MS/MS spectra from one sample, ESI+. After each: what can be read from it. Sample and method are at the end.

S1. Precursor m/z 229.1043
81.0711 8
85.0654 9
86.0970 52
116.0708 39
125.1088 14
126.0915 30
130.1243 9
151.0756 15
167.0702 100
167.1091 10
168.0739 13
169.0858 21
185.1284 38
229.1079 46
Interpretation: Low-mass fragments fit 126.0915 C7H12NO+, 85.0654 C5H9O+. RT 46 s.

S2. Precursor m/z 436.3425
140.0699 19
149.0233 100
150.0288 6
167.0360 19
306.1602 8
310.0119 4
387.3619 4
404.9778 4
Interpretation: Ion formula probably C26H46NO4+. A better scan would help confirm this. Estimated probability 0.67. RT 47 s.
Assigned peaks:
  140.0699: C7H10NO2+
  149.0233: C8H5O3+

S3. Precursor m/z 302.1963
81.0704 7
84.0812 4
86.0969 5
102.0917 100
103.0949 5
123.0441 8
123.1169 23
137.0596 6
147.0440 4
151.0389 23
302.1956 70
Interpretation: [M+H]+ of C15H27NO5, probably CC1(C)CC(OC(=O)CCC(=O)O)CC(C)(C)N1CCO. Estimated probability 0.71. RT 48 s.
Assigned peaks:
  81.0704: C6H9+
  84.0812: C5H10N+ tetrahydropyridinium (piperidine type)
  86.0969: C5H12N+
  102.0917: C5H12NO+
  123.0441: C7H7O2+
  123.1169: C9H15+
  137.0596: C8H9O2+
  147.0440: C9H7O2+
  151.0389: C8H7O3+
  302.1956: C15H28NO5+ (precursor)
Candidates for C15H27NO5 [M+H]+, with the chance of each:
  CC1(C)CC(OC(=O)CCC(=O)O)CC(C)(C)N1CCO: 0.71
  none of these: 0.29

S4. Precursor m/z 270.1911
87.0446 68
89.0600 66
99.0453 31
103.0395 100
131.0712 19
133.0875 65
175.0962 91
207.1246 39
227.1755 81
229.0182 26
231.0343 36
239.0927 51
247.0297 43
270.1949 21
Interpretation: Ion formula probably C11H28NO6+. RT 49 s.

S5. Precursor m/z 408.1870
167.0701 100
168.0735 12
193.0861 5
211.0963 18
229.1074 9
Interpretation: [M+NH4]+ of C17H26O10; a weak lead is COc1cc(CC(O)CO)cc(OC)c1OC1OC(CO)C(O)C(O)C1O or something close to it. Estimated probability 0.53. RT 52 s.
Assigned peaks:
  167.0701: C9H11O3+
  193.0861: C11H13O3+
  211.0963: C11H15O4+
  229.1074: C11H17O5+
Candidates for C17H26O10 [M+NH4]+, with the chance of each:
  COc1cc(CC(O)CO)cc(OC)c1OC1OC(CO)C(O)C(O)C1O: 0.53
  Todatriol glucoside, COc1cc(CC(O)COC2OC(CO)C(O)C(O)C2O)cc(O)c1OC: 0.10
  COc1cc(CC(O)COC2OC(CO)C(O)C(O)C2O)cc(OC)c1O: 0.06
  none of these: 0.31

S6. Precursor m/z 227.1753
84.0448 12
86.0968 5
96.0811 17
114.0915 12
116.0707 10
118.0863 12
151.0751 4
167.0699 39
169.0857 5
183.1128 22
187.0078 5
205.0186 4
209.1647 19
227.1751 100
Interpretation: Ion formula C12H23N2O2+; adduct and structure open. Estimated probability 0.93. RT 53 s.
Assigned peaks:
  84.0448: C4H6NO+
  86.0968: C5H12N+
  96.0811: C6H10N+
  114.0915: C6H12NO+
  116.0707: C5H10NO2+
  118.0863: C5H12NO2+
  183.1128: C9H15N2O2+ (loss of C3H8)
  209.1647: C12H21N2O+ (loss of H2O)
  227.1751: C12H23N2O2+ (precursor)

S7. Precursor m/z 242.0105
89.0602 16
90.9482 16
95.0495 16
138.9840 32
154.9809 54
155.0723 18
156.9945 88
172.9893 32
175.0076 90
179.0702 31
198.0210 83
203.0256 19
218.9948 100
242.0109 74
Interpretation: Likely iron adduct ion: FeC8H12NO4+. Estimated probability 0.91. RT 54 s.

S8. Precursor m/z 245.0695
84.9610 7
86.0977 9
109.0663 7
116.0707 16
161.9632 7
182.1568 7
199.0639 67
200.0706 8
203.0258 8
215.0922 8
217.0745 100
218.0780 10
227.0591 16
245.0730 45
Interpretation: Reads as metal adduct ion. A better scan would help confirm this. Estimated probability 0.83. RT 54 s.

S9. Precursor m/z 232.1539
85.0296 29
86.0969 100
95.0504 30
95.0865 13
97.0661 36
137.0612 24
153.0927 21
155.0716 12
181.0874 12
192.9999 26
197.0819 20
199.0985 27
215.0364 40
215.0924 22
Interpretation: Ion formula C11H22NO4+; adduct and structure open. RT 56 s.

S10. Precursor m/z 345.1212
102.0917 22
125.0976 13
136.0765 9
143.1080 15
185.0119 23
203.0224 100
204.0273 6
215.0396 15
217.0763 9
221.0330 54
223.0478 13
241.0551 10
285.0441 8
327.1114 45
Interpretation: Mass differences fit H2O to 327.1114. Low-mass fragments fit 102.0917 C5H12NO+. RT 56 s.

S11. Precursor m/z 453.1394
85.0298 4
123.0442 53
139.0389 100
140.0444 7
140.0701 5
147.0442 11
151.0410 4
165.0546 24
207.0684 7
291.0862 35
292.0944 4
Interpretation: [M+H]+ of C21H24O11; a weak lead is Catechin 7-O-glucopyranoside, OCC1OC(Oc2cc(O)c3c(c2)OC(c2ccc(O)c(O)c2)C(O)C3)C(O)C(O)C1O or something close to it. Class: Flavonoids. Estimated probability 0.50. RT 57 s.
Assigned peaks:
  123.0442: C7H7O2+
  139.0389: C7H7O3+
  147.0442: C9H7O2+
  165.0546: C9H9O3+
  291.0862: C15H15O6+
Candidates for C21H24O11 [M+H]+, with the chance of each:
  Catechin 7-O-glucopyranoside, OCC1OC(Oc2cc(O)c3c(c2)OC(c2ccc(O)c(O)c2)C(O)C3)C(O)C(O)C1O: 0.50
  Catechin-5-O-glucoside, OCC1OC(Oc2cc(O)cc3c2CC(O)C(c2ccc(O)c(O)c2)O3)C(O)C(O)C1O: 0.17
  Catechin 4'-O-glucopyranoside, OCC1OC(Oc2ccc(C3Oc4cc(O)cc(O)c4CC3O)cc2O)C(O)C(O)C1O: 0.07
  Catechin 3'-glucoside, OCC1OC(Oc2cc(C3Oc4cc(O)cc(O)c4CC3O)ccc2O)C(O)C(O)C1O: 0.05
  none of these: 0.21

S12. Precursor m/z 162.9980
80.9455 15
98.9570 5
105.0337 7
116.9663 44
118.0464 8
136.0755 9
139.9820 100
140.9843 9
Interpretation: Reads as inorganic or metal-containing ion. Estimated probability 0.80. RT 57 s.

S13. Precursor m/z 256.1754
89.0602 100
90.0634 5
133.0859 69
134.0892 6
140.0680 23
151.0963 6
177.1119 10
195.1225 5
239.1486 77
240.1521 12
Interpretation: [M+NH4]+ of C10H22O6, probably pentaethylene glycol, OCCOCCOCCOCCOCCO. Class: Organooxygen compounds. Estimated probability 0.90. RT 57 s.
Assigned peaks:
  89.0602: C4H9O2+
  151.0963: C6H15O4+
  177.1119: C8H17O4+ (loss of C2H9NO2)
  195.1225: C8H19O5+ (loss of C2H7NO)
  239.1486: C10H23O6+ (loss of NH3)
Candidates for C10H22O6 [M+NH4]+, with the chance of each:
  pentaethylene glycol, OCCOCCOCCOCCOCCO: 0.90
  none of these: 0.10

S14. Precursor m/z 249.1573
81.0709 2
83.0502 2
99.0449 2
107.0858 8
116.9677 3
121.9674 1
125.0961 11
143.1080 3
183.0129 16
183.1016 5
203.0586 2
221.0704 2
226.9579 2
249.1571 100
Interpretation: Ion formula C12H22N2NaO2+; adduct and structure open. A better scan would help confirm this. RT 57 s.

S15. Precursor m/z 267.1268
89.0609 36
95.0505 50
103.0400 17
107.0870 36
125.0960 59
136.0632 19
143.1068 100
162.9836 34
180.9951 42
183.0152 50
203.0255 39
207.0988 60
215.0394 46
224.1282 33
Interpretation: Low-mass fragments fit 143.1068 C8H15O2+, 125.0960 C8H13O+. RT 58 s.

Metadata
Source given for the study: environmental samples
Mass spectrometer: Q Exactive
Preparation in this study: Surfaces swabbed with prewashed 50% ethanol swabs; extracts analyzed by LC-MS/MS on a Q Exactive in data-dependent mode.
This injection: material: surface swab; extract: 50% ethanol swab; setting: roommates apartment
Dataset: MS Human Habitat Group 4
MassIVE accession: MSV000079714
